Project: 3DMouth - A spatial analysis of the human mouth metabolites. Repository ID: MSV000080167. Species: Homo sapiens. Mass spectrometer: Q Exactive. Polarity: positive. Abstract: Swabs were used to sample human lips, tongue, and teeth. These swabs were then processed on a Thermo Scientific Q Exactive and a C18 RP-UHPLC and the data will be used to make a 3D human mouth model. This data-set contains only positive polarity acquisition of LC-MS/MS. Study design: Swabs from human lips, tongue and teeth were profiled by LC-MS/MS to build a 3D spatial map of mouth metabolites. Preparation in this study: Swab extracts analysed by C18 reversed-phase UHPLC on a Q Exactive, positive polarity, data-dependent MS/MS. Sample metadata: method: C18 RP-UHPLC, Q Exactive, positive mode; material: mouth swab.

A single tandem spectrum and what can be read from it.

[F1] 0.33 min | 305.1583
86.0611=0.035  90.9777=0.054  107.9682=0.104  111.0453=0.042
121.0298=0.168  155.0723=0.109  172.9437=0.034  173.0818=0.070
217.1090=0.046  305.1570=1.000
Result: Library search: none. No confident formula. Small ions: 86.0611 C4H8NO+.
